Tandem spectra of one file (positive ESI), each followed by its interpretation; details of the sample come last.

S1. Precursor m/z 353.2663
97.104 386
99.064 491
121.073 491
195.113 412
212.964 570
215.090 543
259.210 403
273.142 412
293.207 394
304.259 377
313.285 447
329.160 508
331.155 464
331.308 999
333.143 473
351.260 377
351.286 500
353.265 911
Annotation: Tentative composition C19H38NaO4+. Another ion of the same compound would help confirm this. Much of the strong signal is not assigned to this ion. RT 7.4 min.

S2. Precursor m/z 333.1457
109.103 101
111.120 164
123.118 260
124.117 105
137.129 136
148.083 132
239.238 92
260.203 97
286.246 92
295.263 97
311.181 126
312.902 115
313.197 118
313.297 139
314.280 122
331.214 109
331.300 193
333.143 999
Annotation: Composition C20H22NaO3+; not identified further. Another ion of the same compound would help confirm this. RT 7.4 min.

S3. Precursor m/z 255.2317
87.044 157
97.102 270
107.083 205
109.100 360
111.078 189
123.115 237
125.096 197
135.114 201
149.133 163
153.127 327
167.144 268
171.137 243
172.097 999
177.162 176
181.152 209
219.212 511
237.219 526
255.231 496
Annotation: Composition C16H31O2+; not identified further. RT 7.4 min.

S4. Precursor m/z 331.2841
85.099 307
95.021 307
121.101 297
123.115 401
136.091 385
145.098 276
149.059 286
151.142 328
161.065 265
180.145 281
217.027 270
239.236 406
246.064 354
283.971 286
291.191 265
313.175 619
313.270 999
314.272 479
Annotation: Tentative composition C19H39O4+. Much of the strong signal is not assigned to this ion. RT 7.5 min.

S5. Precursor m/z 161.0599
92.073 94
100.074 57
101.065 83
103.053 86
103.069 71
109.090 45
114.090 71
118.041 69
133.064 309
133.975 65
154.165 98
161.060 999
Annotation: C10H9O2+; most likely C10H8O2 as [M+H]+. No structure assigned. RT 7.5 min.

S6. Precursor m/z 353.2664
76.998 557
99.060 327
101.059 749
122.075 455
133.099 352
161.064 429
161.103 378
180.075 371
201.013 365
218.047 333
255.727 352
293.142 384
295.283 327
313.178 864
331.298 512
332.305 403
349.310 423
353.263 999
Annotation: Tentative composition C19H38NaO4+. Another ion of the same compound would help confirm this. Much of the strong signal is not assigned to this ion. RT 7.5 min.

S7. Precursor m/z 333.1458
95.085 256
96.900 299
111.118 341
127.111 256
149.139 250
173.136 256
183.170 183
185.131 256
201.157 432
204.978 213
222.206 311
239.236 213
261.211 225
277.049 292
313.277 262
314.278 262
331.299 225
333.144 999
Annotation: Composition C20H22NaO3+; not identified further. Another ion of the same compound would help confirm this. Much of the strong signal is not assigned to this ion. RT 7.5 min.

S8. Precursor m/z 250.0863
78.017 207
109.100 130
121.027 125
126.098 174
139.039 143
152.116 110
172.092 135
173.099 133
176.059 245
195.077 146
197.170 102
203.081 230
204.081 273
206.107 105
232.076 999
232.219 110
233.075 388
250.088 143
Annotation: C16H12NO2+; most likely C16H11NO2 as [M+H]+. No structure assigned. Much of the strong signal is not assigned to this ion. RT 7.6 min.

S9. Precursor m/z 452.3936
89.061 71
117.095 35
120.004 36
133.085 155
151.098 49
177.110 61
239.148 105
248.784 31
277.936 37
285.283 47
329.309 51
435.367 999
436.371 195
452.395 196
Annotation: C24H54NO6+; most likely C24H50O6 as [M+NH4]+. No structure assigned. This scan alone may not settle the call. (p = 0.93). RT 7.6 min.
Candidates for C24H50O6 [M+NH4]+, with the chance of each: CCCCCCCCCCCCCCOCCOCCOCCOCCOCCO: 47%; other: 53%
Assigned peaks: 151.098 = C6H15O4+; 239.148 = C10H23O6+; 435.367 = C24H51O6+ (NH3 lost); 452.395 = C24H54NO6+ precursor

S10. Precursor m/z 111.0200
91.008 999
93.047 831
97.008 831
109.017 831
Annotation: Tentative composition C2H8O3P+. This scan alone may not settle the call. Much of the strong signal is not assigned to this ion. RT 7.7 min.

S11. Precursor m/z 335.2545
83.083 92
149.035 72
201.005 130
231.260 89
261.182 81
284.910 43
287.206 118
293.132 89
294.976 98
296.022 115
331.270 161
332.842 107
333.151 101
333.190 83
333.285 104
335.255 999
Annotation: Tentative composition C19H36NaO3+. Another ion of the same compound would help confirm this. RT 7.7 min.

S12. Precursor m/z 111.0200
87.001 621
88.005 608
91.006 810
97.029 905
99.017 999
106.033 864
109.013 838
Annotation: Tentative composition C2H8O3P+. This scan alone may not settle the call. Much of the strong signal is not assigned to this ion. RT 7.7 min.

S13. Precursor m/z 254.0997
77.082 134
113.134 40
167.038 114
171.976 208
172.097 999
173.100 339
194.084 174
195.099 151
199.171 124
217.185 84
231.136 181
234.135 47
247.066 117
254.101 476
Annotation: Tentative composition C10H17NNaO5+. This scan alone may not settle the call. RT 7.7 min.

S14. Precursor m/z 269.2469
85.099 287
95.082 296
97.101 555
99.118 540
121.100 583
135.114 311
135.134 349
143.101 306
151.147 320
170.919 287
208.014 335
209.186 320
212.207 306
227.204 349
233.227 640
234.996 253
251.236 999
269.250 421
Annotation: Composition C17H33O2+; not identified further. Much of the strong signal is not assigned to this ion. RT 7.8 min.

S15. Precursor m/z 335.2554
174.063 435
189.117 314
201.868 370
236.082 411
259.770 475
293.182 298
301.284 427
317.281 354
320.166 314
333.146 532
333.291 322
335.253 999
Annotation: Tentative composition C19H36NaO3+. Another ion of the same compound would help confirm this. Much of the strong signal is not assigned to this ion. RT 7.8 min.

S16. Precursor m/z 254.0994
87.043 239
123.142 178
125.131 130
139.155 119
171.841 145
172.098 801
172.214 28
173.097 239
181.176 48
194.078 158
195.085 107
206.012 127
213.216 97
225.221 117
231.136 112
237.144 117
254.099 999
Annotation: C10H17NNaO5+; most likely C10H17NO5 as [M+Na]+. No structure assigned. This scan alone may not settle the call. (p = 0.78). RT 7.8 min.
Candidates for C10H17NO5 [M+Na]+, with the chance of each: 2-[acetyl(2-acetyloxyethyl)amino]ethyl acetate, CC(=O)OCCN(CCOC(C)=O)C(C)=O: 34%; (2-acetamido-3-acetyloxybutyl) acetate, CC(=O)NC(COC(C)=O)C(C)OC(C)=O: 3%; other: 63%
Assigned peaks: 87.043 = C4H7O2+ (C6H10NNaO3 lost); 172.098 = C8H14NO3+ (C2H3NaO2 lost); 194.078 = C8H13NNaO3+ (C2H4O2 lost); 254.099 = C10H17NNaO5+ precursor

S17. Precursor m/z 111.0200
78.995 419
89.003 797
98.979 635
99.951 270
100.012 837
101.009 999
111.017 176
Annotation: Tentative composition C2H8O3P+. This scan alone may not settle the call. RT 7.8 min.

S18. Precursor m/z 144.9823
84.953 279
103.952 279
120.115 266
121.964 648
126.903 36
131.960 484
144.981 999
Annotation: Reads as iron adduct ion (FeC3H7NO2+). (p = 0.95). RT 7.9 min.

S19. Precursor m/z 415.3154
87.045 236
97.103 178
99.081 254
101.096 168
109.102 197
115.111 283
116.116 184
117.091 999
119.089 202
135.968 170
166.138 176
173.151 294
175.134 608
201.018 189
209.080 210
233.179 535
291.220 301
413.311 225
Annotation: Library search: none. Formula: undetermined. By mass alone: 109.102 C8H13+, 87.045 C4H7O2+. RT 7.9 min.

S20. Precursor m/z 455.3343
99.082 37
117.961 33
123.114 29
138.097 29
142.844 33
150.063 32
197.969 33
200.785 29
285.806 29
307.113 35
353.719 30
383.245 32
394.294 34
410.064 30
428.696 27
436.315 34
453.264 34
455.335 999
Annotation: Tentative composition C24H48NaO6+. Another ion of the same compound would help confirm this. RT 7.9 min.

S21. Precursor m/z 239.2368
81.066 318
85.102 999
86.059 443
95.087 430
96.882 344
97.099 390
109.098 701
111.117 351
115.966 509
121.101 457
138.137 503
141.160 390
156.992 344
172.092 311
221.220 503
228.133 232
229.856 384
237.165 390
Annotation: Tentative composition C16H31O+. Much of the strong signal is not assigned to this ion. RT 7.9 min.

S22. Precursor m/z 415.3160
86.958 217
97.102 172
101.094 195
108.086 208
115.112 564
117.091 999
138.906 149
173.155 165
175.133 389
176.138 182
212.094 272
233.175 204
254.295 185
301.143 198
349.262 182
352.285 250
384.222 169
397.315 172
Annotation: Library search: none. Candidate ion formulas, none certain: C22H43N2O5+, score 0.12. By mass alone: 173.155 C10H21O2+, 97.102 C7H13+. RT 8.0 min.

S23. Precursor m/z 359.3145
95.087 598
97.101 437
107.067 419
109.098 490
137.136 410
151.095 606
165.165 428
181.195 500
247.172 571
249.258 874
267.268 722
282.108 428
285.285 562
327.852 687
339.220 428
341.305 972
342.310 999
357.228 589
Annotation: Composition C21H43O4+; not identified further. Much of the strong signal is not assigned to this ion. RT 8.0 min.

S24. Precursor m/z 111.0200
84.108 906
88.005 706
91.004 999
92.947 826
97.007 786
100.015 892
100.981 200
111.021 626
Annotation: Tentative composition C2H8O3P+. This scan alone may not settle the call. Much of the strong signal is not assigned to this ion. RT 8.0 min.

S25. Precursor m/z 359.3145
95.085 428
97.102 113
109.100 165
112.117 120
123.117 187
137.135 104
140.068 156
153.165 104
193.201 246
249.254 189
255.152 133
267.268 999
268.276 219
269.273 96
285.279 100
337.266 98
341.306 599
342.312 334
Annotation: C21H43O4+; most likely C21H42O4 as [M+H]+. No structure assigned. (p = 0.76). RT 8.1 min.
Assigned peaks: 95.085 = C7H11+; 97.102 = C7H13+; 109.100 = C8H13+; 123.117 = C9H15+; 153.165 = C11H21+; 267.268 = C18H35O+ (C3H8O3 lost); 285.279 = C18H37O2+ (C3H6O2 lost); 341.306 = C21H41O3+ (H2O lost)

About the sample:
Organism or sample type: Homo sapiens
Mass spectrometer: maXis
Sample metadata: treatment: personal products before study; method: C18 positive ESI, maXis Q-TOF; time: week 0; clinical group: healthy; material: skin swab, Arm
Title: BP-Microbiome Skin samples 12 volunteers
